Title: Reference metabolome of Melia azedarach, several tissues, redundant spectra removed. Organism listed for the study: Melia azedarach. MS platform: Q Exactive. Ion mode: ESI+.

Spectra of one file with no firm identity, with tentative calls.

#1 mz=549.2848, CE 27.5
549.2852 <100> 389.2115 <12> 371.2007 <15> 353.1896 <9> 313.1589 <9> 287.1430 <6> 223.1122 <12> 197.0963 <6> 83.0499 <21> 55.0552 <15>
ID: Tentative composition C33H41O7+.
Assigned peaks: 55.0552 = C4H7+ | 83.0499 = C5H7O+ | 197.0963 = C14H13O+ | 223.1122 = C16H15O+ | 287.1430 = C21H19O+ | 313.1589 = C23H21O+ | 371.2007 = C26H27O2+ | 389.2115 = C26H29O3+ | 549.2852 = C33H41O7+ (precursor)

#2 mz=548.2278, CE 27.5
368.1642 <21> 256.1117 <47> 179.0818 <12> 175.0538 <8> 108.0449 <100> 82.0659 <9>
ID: Mass differences fit C6H12O6 to 368.1642. Small ions: 108.0449 C6H6NO+, 82.0659 C5H8N+. Formula candidates: C23H38N3O10S+ 0.34.

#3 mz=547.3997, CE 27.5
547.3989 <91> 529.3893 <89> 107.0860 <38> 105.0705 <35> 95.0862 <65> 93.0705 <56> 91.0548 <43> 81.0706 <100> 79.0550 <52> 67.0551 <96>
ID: Tentative composition C33H55O6+.
Assigned peaks: 67.0551 = C5H7+ | 79.0550 = C6H7+ | 81.0706 = C6H9+ | 91.0548 = C7H7+ | 93.0705 = C7H9+ | 95.0862 = C7H11+ | 105.0705 = C8H9+ | 107.0860 = C8H11+ | 529.3893 = C33H53O5+ (H2O lost) | 547.3989 = C33H55O6+ (precursor)

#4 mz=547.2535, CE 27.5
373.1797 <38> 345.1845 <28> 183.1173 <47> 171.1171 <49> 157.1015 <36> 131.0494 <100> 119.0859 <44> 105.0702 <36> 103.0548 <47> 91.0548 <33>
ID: Tentative composition C29H39O10+.
Assigned peaks: 91.0548 = C7H7+ | 103.0548 = C8H7+ | 105.0702 = C8H9+ | 119.0859 = C9H11+ | 131.0494 = C9H7O+ | 157.1015 = C12H13+ | 171.1171 = C13H15+ | 183.1173 = C14H15+

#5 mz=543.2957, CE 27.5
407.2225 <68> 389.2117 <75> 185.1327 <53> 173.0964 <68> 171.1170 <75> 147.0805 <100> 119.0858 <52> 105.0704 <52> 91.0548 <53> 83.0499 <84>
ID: Likely formula C31H42O8 ([M+H]+, ion C31H43O8+).
Assigned peaks: 83.0499 = C5H7O+ | 91.0548 = C7H7+ | 105.0704 = C8H9+ | 119.0858 = C9H11+ | 147.0805 = C10H11O+ | 171.1170 = C13H15+ | 173.0964 = C12H13O+ | 185.1327 = C14H17+ | 407.2225 = C26H31O4+

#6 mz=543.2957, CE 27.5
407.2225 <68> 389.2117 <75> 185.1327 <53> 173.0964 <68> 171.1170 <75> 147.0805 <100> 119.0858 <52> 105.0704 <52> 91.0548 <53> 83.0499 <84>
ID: Likely formula C31H42O8 ([M+H]+, ion C31H43O8+).
Assigned peaks: 83.0499 = C5H7O+ | 91.0548 = C7H7+ | 105.0704 = C8H9+ | 119.0858 = C9H11+ | 147.0805 = C10H11O+ | 171.1170 = C13H15+ | 173.0964 = C12H13O+ | 185.1327 = C14H17+ | 407.2225 = C26H31O4+

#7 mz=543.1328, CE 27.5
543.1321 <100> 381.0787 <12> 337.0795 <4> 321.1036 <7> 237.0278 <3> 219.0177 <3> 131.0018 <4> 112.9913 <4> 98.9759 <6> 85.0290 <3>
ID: Small ions: 85.0290 C4H5O2+.

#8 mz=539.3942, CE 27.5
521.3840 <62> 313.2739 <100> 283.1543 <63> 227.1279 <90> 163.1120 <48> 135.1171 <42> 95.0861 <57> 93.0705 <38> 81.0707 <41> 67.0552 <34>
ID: Tentative composition C31H55O7+.
Assigned peaks: 67.0552 = C5H7+ | 81.0707 = C6H9+ | 93.0705 = C7H9+ | 95.0861 = C7H11+ | 135.1171 = C10H15+ | 163.1120 = C11H15O+ | 227.1279 = C12H19O4+ | 283.1543 = C15H23O5+ | 313.2739 = C19H37O3+ | 521.3840 = C31H53O6+ (H2O lost)

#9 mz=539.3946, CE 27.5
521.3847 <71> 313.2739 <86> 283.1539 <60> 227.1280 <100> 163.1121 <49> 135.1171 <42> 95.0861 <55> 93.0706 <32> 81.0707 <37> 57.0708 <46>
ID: Tentative composition C31H55O7+.
Assigned peaks: 57.0708 = C4H9+ | 81.0707 = C6H9+ | 93.0706 = C7H9+ | 95.0861 = C7H11+ | 135.1171 = C10H15+ | 163.1121 = C11H15O+ | 227.1280 = C12H19O4+ | 283.1539 = C15H23O5+ | 313.2739 = C19H37O3+ | 521.3847 = C31H53O6+ (H2O lost)

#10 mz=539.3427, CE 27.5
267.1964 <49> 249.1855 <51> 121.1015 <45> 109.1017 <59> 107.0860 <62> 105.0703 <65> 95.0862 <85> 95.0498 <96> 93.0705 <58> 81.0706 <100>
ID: Formula candidates: C26H51O11+ 0.70. Top candidate: [M+H]+ of C26H50O11. Under C26H51O11+: assigned ions: 267.1964 C16H27O3+, 249.1855 C16H25O2+, 121.1015 C9H13+, 109.1017 C8H13+, 107.0860 C8H11+, 105.0703 C8H9+, 95.0862 C7H11+, 95.0498 C6H7O+, 93.0705 C7H9+, 81.0706 C6H9+.

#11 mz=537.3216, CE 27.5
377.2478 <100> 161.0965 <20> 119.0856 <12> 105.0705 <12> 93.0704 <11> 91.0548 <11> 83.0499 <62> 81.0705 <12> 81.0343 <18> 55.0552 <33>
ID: Tentative composition C33H45O6+.
Assigned peaks: 55.0552 = C4H7+ | 81.0343 = C5H5O+ | 81.0705 = C6H9+ | 83.0499 = C5H7O+ | 91.0548 = C7H7+ | 93.0704 = C7H9+ | 105.0705 = C8H9+ | 119.0856 = C9H11+ | 161.0965 = C11H13O+ | 377.2478 = C26H33O2+

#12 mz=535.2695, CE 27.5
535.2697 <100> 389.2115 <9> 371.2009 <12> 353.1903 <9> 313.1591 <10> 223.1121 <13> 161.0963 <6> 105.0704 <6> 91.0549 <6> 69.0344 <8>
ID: Tentative composition C32H39O7+.
Assigned peaks: 69.0344 = C4H5O+ | 91.0549 = C7H7+ | 105.0704 = C8H9+ | 161.0963 = C11H13O+ | 223.1121 = C16H15O+ | 313.1591 = C23H21O+ | 353.1903 = C26H25O+ | 371.2009 = C26H27O2+ | 389.2115 = C26H29O3+ | 535.2697 = C32H39O7+ (precursor)

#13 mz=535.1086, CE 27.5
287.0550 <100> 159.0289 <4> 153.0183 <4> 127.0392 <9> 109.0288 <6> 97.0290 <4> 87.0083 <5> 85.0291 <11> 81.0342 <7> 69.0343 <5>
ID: [M+H]+ of C24H22O14; probably UNII-Y21Y84KXUM, O=C(O)CC(=O)OCC1OC(Oc2c(-c3ccc(O)cc3)oc3cc(O)cc(O)c3c2=O)C(O)C(O)C1O or a near isomer.
Assigned peaks: 69.0343 = C4H5O+ | 81.0342 = C5H5O+ | 85.0291 = C4H5O2+ | 87.0083 = C3H3O3+ | 109.0288 = C6H5O2+ | 127.0392 = C6H7O3+ | 159.0289 = C6H7O5+ | 287.0550 = C15H11O6+
Possible structures for C24H22O14 [M+H]+ (probability): UNII-Y21Y84KXUM, O=C(O)CC(=O)OCC1OC(Oc2c(-c3ccc(O)cc3)oc3cc(O)cc(O)c3c2=O)C(O)C(O)C1O: 76% | other: 24%

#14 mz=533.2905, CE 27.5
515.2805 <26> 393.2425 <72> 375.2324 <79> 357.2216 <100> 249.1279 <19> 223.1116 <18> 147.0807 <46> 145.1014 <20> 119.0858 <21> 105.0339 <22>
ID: Likely formula C33H40O6 ([M+H]+, ion C33H41O6+).
Assigned peaks: 105.0339 = C7H5O+ | 119.0858 = C9H11+ | 145.1014 = C11H13+ | 147.0807 = C10H11O+ | 223.1116 = C16H15O+ | 249.1279 = C18H17O+ | 357.2216 = C26H29O+ | 375.2324 = C26H31O2+ | 393.2425 = C26H33O3+ | 515.2805 = C33H39O5+ (H2O lost)

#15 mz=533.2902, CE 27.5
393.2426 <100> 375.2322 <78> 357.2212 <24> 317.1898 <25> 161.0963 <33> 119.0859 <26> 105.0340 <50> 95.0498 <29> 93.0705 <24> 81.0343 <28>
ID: Likely formula C33H40O6 ([M+H]+, ion C33H41O6+).
Assigned peaks: 81.0343 = C5H5O+ | 93.0705 = C7H9+ | 95.0498 = C6H7O+ | 105.0340 = C7H5O+ | 119.0859 = C9H11+ | 161.0963 = C11H13O+ | 317.1898 = C23H25O+ | 357.2212 = C26H29O+ | 375.2322 = C26H31O2+ | 393.2426 = C26H33O3+

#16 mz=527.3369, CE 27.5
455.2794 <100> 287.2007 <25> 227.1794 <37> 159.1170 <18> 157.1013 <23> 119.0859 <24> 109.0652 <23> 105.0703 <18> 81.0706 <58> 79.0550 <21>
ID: Likely formula C32H46O6 ([M+H]+, ion C32H47O6+).
Assigned peaks: 79.0550 = C6H7+ | 81.0706 = C6H9+ | 105.0703 = C8H9+ | 109.0652 = C7H9O+ | 119.0859 = C9H11+ | 157.1013 = C12H13+ | 159.1170 = C12H15+ | 227.1794 = C17H23+ | 287.2007 = C19H27O2+ | 455.2794 = C28H39O5+ (C4H8O lost)
Possible structures for C32H46O6 [M+H]+ (probability): leptomycin A, CC(C=CC1OC(=O)C=CC1C)=CC(C)CC=CC(C)=CC(C)C(=O)C(C)C(O)C(C)CC(C)=CC(=O)O: 20% | CCC(C=CC1CC=CC(=O)O1)=CC(C)CC=CC(C)=CC(C)C(=O)C(C)C(O)C(C)CC(C)=CC(=O)O: 8% | CCC(C=CC1OC(=O)C=CC1C)=CCCC=CC(C)=CC(C)C(=O)C(C)C(O)C(C)CC(C)=CC(=O)O: 5% | other: 67%

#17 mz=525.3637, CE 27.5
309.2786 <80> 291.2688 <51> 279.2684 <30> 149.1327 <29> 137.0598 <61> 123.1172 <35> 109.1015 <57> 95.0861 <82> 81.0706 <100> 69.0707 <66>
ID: Small ions: 149.1327 C11H17+, 123.1172 C9H15+, 109.1015 C8H13+, 95.0861 C7H11+, 81.0706 C6H9+.

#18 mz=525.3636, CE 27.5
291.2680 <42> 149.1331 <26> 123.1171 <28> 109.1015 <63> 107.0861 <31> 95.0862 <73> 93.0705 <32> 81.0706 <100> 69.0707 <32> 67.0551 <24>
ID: Formula candidates: C26H53O10+ 0.71. Top candidate: [M+H]+ of C26H52O10. Under C26H53O10+: assigned ions: 149.1331 C11H17+, 123.1171 C9H15+, 109.1015 C8H13+, 107.0861 C8H11+, 95.0862 C7H11+, 93.0705 C7H9+, 81.0706 C6H9+, 69.0707 C5H9+, 67.0551 C5H7+.

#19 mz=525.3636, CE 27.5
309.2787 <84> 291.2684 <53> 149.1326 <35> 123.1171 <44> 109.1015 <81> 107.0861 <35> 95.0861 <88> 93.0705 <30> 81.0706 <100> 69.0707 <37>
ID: Small ions: 149.1326 C11H17+, 123.1171 C9H15+, 109.1015 C8H13+, 107.0861 C8H11+, 95.0861 C7H11+, 93.0705 C7H9+, 81.0706 C6H9+.

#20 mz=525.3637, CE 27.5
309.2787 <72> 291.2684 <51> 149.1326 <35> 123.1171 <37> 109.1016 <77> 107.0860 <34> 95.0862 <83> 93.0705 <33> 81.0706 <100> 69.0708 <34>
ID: Small ions: 149.1326 C11H17+, 123.1171 C9H15+, 109.1016 C8H13+, 107.0860 C8H11+, 95.0862 C7H11+, 93.0705 C7H9+, 81.0706 C6H9+.

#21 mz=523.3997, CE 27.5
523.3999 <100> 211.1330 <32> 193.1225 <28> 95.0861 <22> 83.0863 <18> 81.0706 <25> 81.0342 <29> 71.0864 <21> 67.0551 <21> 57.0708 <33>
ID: Tentative composition C31H55O6+.
Assigned peaks: 57.0708 = C4H9+ | 67.0551 = C5H7+ | 71.0864 = C5H11+ | 81.0342 = C5H5O+ | 81.0706 = C6H9+ | 83.0863 = C6H11+ | 95.0861 = C7H11+ | 193.1225 = C12H17O2+ | 211.1330 = C12H19O3+ | 523.3999 = C31H55O6+ (precursor)

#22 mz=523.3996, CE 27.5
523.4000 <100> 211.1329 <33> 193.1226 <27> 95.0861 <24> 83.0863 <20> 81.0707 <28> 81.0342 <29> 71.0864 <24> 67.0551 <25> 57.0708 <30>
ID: Tentative composition C31H55O6+.
Assigned peaks: 57.0708 = C4H9+ | 67.0551 = C5H7+ | 71.0864 = C5H11+ | 81.0342 = C5H5O+ | 81.0707 = C6H9+ | 83.0863 = C6H11+ | 95.0861 = C7H11+ | 193.1226 = C12H17O2+ | 211.1329 = C12H19O3+ | 523.4000 = C31H55O6+ (precursor)

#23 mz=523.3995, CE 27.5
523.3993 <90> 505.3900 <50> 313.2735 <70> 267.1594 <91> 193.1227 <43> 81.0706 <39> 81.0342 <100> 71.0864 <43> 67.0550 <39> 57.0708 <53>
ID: Tentative composition C31H55O6+.
Assigned peaks: 57.0708 = C4H9+ | 67.0550 = C5H7+ | 71.0864 = C5H11+ | 81.0342 = C5H5O+ | 81.0706 = C6H9+ | 193.1227 = C12H17O2+ | 267.1594 = C15H23O4+ | 505.3900 = C31H53O5+ (H2O lost) | 523.3993 = C31H55O6+ (precursor)

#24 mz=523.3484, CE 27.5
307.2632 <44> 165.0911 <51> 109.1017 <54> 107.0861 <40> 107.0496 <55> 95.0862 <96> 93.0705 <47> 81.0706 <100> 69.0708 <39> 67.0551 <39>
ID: Formula candidates: C26H51O10+ 0.62. Top candidate: [M+H]+ of C26H50O10. Under C26H51O10+: peaks explained: 165.0911 C10H13O2+, 109.1017 C8H13+, 107.0861 C8H11+, 107.0496 C7H7O+, 95.0862 C7H11+, 93.0705 C7H9+, 81.0706 C6H9+, 69.0708 C5H9+, 67.0551 C5H7+.

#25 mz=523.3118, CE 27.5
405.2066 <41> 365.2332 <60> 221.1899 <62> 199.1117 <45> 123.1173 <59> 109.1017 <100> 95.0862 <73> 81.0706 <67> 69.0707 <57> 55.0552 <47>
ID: Small ions: 123.1173 C9H15+, 109.1017 C8H13+, 95.0862 C7H11+, 81.0706 C6H9+.

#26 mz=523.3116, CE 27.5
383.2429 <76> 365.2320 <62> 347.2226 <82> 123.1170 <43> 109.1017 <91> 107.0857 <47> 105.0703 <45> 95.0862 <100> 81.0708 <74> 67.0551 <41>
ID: Small ions: 123.1170 C9H15+, 109.1017 C8H13+, 107.0857 C8H11+, 105.0703 C8H9+, 95.0862 C7H11+.

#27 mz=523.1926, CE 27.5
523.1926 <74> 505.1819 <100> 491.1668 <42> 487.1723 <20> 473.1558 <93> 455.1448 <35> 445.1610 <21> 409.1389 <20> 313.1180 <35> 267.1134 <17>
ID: Mass differences fit CH4O to 491.1668, 2 H2O to 487.1723.

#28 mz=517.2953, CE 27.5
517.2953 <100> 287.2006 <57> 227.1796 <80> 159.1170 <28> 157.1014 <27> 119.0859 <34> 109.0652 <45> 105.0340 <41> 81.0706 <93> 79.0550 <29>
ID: Formula candidates: C33H41O5+ 0.80. Under C33H41O5+: fragment formulas: 287.2006 C19H27O2+, 227.1796 C17H23+, 159.1170 C12H15+, 157.1014 C12H13+, 119.0859 C9H11+, 109.0652 C7H9O+, 105.0340 C7H5O+, 81.0706 C6H9+, 79.0550 C6H7+.

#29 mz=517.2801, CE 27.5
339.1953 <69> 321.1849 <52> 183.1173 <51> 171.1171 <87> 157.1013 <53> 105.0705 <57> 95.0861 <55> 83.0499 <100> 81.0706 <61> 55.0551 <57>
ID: Likely formula C29H40O8 ([M+H]+, ion C29H41O8+).
Assigned peaks: 55.0551 = C4H7+ | 81.0706 = C6H9+ | 83.0499 = C5H7O+ | 95.0861 = C7H11+ | 105.0705 = C8H9+ | 157.1013 = C12H13+ | 171.1171 = C13H15+ | 183.1173 = C14H15+ | 321.1849 = C22H25O2+ | 339.1953 = C22H27O3+

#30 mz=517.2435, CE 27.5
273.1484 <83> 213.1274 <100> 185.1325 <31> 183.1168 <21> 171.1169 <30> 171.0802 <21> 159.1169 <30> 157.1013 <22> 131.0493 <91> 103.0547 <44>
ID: [M+H]+ of C28H36O9; a weak lead is CC(=O)OC1CC2C(OC(C)=O)C3(OC2(C)C)C(C)(O)CC(O)C(OC(=O)C=Cc2ccccc2)C13C or something close to it.
Assigned peaks: 103.0547 = C8H7+ | 131.0493 = C9H7O+ | 157.1013 = C12H13+ | 159.1169 = C12H15+ | 171.0802 = C12H11O+ | 171.1169 = C13H15+ | 183.1168 = C14H15+ | 185.1325 = C14H17+ | 213.1274 = C15H17O+ | 273.1484 = C17H21O3+
Possible structures for C28H36O9 [M+H]+ (probability): CC(=O)OC1CC2C(OC(C)=O)C3(OC2(C)C)C(C)(O)CC(O)C(OC(=O)C=Cc2ccccc2)C13C: 6% | CC(=O)OCC12C(O)CC3C(OC(C)=O)C1(OC3(C)C)C(C)(O)CCC2OC(=O)C=Cc1ccccc1 (in silico): 5% | CC(=O)OCC12C(OC(C)=O)CCC(C)(O)C13OC(C)(C)C(CC2OC(=O)C=Cc1ccccc1)C3O: 4% | CC(=O)OC1C(O)CC(C)(O)C23OC(C)(C)C(CC(OC(=O)C=Cc4ccccc4)C12C)C3OC(C)=O (in silico): 4% | other: 81%

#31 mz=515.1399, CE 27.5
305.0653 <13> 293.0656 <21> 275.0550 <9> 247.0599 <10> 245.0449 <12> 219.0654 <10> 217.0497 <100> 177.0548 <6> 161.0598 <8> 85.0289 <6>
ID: Likely formula C22H26O14 ([M+H]+, ion C22H27O14+).
Assigned peaks: 85.0289 = C4H5O2+ | 161.0598 = C10H9O2+ | 177.0548 = C10H9O3+ | 217.0497 = C12H9O4+ | 219.0654 = C12H11O4+ | 245.0449 = C13H9O5+ | 247.0599 = C13H11O5+ | 275.0550 = C14H11O6+ | 293.0656 = C14H13O7+

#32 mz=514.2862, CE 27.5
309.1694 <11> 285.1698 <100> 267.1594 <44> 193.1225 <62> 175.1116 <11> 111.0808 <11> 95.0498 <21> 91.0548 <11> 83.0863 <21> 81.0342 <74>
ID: Likely formula C22H40O12 ([M+NH4]+, ion C22H44NO12+).
Assigned peaks: 81.0342 = C5H5O+ | 83.0863 = C6H11+ | 91.0548 = C7H7+ | 95.0498 = C6H7O+ | 111.0808 = C7H11O+ | 175.1116 = C12H15O+ | 193.1225 = C12H17O2+ | 267.1594 = C15H23O4+

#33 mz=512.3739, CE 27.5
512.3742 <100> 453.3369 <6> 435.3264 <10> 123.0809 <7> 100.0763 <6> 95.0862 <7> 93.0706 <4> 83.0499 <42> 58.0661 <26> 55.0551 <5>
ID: Tentative composition C32H50NO4+.
Assigned peaks: 55.0551 = C4H7+ | 83.0499 = C5H7O+ | 93.0706 = C7H9+ | 95.0862 = C7H11+ | 123.0809 = C8H11O+ | 435.3264 = C30H43O2+ (C2H7NO2 lost) | 453.3369 = C30H45O3+ (C2H5NO lost) | 512.3742 = C32H50NO4+ (precursor)

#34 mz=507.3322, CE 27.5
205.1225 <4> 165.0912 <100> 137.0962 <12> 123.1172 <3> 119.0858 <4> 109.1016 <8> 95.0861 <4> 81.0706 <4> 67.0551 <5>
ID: Tentative composition C29H47O7+. Class: Prenol lipids.
Assigned peaks: 67.0551 = C5H7+ | 81.0706 = C6H9+ | 95.0861 = C7H11+ | 109.1016 = C8H13+ | 137.0962 = C9H13O+ | 165.0912 = C10H13O2+
